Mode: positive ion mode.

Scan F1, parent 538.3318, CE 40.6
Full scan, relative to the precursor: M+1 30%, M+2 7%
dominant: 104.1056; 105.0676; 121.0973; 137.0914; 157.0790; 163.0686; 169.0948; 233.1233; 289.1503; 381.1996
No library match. No formula scored well. Low-mass fragments fit 104.1056 C5H14NO+. Elutes at 8.4 min.

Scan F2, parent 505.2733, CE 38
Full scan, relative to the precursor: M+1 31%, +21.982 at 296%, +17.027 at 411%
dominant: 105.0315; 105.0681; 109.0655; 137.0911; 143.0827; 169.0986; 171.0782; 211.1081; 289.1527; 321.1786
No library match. No formula scored well. Low-mass fragments fit 105.0681 C8H9+. Elutes at 8.4 min.

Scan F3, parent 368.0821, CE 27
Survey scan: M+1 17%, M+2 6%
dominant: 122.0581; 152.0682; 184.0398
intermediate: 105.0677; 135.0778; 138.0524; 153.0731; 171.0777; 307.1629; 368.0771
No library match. No formula scored well. Elutes at 8.4 min.

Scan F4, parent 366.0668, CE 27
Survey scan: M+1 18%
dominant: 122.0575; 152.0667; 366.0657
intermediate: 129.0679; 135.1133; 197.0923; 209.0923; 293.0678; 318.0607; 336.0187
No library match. No formula scored well. Low-mass fragments fit 129.0679 C10H9+. Elutes at 8.4 min.

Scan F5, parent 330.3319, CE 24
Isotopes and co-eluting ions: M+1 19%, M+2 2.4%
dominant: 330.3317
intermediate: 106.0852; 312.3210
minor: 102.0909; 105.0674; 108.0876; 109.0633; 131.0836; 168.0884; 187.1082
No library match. No formula scored well. Precursor loses H2O to 312.3210. Low-mass fragments fit 106.0852 C4H12NO2+, 102.0909 C5H12NO+. Elutes at 8.4 min.

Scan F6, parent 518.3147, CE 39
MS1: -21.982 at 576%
dominant: 104.1054 [C5H14NO+]; 146.9778; 184.0700
intermediate: 124.9965
minor: 110.0321; 166.0572; 271.1310; 313.2689; 457.2240; 459.2403
A weak lead: LPC 16:0, C24H50NO7P, [M+Na]+. Another ion of the same compound would help confirm this. (p = 0.61). Elutes at 8.4 min.

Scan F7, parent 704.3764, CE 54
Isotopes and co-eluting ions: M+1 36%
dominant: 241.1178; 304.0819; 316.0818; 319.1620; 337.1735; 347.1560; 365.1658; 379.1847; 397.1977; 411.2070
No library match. No formula scored well. Elutes at 8.5 min.

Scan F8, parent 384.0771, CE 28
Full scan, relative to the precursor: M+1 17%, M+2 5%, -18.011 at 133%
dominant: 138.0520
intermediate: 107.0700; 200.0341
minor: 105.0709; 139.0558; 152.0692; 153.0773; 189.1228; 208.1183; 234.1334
Ion formula probably C16H16F2N3O4S+. This scan alone may not settle the call. Elutes at 8.5 min.

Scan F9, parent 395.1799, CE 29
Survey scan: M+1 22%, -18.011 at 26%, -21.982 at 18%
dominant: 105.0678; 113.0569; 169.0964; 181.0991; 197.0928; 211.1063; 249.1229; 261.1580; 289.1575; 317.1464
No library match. No formula scored well. Precursor loses C6H10O4 to 249.1229. Elutes at 8.5 min.

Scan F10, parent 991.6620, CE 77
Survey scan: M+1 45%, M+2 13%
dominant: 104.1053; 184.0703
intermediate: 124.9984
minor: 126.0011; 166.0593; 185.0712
Ion formula probably C48H101N2O14P2+. Another ion of the same compound would help confirm this. Elutes at 8.6 min.

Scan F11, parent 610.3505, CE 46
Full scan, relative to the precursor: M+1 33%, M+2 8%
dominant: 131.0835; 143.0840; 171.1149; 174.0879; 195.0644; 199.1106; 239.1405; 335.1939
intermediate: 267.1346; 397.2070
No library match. No formula scored well. Low-mass fragments fit 171.1149 C13H15+, 143.0840 C11H11+. Elutes at 8.6 min.

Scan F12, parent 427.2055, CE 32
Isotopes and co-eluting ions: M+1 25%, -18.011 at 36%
dominant: 105.0700 [C8H9+]; 129.0668; 135.0773 [C7H12NaO+]; 143.0821; 145.0984; 171.0778; 185.0904; 199.1090 [C14H15O+]; 261.1592; 289.1521
Ion formula probably C23H32NaO6+. (p = 0.57). Elutes at 8.6 min.

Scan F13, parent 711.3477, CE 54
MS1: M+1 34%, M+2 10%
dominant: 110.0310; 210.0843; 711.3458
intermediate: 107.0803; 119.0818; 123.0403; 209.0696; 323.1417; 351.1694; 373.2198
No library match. No formula scored well. Low-mass fragments fit 107.0803 C3H11N2O2+. Elutes at 8.7 min.

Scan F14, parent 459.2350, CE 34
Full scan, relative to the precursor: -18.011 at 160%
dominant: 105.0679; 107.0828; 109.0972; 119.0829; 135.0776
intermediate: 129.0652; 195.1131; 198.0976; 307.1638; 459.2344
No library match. No formula scored well. Elutes at 8.7 min.

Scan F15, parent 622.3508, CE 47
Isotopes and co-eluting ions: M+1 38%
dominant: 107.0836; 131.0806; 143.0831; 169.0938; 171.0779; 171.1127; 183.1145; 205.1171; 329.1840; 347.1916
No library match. No formula scored well. Low-mass fragments fit 131.0806 C5H11N2O2+. Elutes at 8.7 min.

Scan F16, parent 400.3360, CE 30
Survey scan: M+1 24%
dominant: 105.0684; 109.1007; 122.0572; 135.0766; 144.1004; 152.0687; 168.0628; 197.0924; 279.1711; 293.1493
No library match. No formula scored well. Low-mass fragments fit 109.1007 C8H13+, 105.0684 C8H9+. Elutes at 8.7 min.

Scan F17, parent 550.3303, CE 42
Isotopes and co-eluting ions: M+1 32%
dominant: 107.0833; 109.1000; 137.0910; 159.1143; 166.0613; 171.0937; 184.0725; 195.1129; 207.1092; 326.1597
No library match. No formula scored well. Low-mass fragments fit 109.1000 C8H13+. Elutes at 8.8 min.

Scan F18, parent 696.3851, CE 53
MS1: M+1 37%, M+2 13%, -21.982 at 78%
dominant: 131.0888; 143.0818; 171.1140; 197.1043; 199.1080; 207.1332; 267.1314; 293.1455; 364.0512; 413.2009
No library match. No formula scored well. Elutes at 8.8 min.

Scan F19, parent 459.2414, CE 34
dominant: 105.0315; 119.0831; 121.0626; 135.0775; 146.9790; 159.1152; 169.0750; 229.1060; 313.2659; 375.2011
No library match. No formula scored well. Low-mass fragments fit 159.1152 C12H15+. Elutes at 8.9 min.

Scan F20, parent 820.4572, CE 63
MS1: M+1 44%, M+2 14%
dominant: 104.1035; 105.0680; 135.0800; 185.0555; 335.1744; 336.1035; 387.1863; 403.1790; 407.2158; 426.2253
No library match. No formula scored well. Low-mass fragments fit 135.0800 C9H11O+. Elutes at 8.9 min.

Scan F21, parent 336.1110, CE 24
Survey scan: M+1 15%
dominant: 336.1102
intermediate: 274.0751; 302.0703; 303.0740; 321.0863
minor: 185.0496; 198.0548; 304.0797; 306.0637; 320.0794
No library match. No formula scored well. Elutes at 8.9 min.

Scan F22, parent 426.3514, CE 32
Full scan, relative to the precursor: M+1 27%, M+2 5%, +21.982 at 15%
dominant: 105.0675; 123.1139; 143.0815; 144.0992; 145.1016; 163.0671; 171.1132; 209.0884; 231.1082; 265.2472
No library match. No formula scored well. Elutes at 8.9 min.

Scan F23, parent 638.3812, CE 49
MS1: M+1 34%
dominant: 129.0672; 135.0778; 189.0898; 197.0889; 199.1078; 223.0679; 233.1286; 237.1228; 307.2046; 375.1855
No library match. No formula scored well. Elutes at 9.0 min.

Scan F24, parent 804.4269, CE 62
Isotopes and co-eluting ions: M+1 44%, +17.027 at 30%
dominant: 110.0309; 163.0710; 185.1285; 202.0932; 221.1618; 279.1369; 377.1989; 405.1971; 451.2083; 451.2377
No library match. No formula scored well. Elutes at 9.0 min.

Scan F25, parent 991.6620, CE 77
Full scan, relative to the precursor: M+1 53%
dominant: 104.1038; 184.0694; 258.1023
The ion is C48H101N2O14P2+. Another ion of the same compound would help confirm this. Elutes at 9.1 min.

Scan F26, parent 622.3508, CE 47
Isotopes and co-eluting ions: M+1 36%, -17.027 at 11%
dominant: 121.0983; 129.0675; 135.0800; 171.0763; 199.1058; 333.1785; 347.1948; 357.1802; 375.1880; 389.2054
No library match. No formula scored well. Low-mass fragments fit 135.0800 C9H11O+. Elutes at 9.1 min.

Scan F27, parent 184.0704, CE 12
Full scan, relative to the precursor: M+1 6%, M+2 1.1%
dominant: 124.9979 [C4HN2O3+ (loss of C3H9N)]; 184.0707 [precursor]
minor: 100.9832; 117.0421; 126.0039; 127.0195; 129.0664; 142.0736; 166.0706; 170.0684
Ion formula probably C7H10N3O3+. This scan alone may not settle the call. (p = 0.82). Elutes at 9.1 min.

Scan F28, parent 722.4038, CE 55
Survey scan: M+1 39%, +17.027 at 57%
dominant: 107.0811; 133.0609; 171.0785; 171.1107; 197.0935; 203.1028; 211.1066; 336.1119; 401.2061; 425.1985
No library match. No formula scored well. Elutes at 9.1 min.

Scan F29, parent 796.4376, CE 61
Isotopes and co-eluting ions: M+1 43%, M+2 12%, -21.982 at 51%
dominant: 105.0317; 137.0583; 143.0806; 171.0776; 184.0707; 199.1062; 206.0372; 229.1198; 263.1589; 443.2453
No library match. No formula scored well. Elutes at 9.1 min.

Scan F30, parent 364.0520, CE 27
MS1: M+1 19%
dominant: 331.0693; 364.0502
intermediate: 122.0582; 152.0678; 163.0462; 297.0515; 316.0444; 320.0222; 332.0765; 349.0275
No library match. No formula scored well. Elutes at 9.2 min.

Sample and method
Species: Homo sapiens
Instrument: Agilent 6550 QTOF
Method: RPLC positive mode
Material: follicular fluid
Clinical group: unexplained infertility
Run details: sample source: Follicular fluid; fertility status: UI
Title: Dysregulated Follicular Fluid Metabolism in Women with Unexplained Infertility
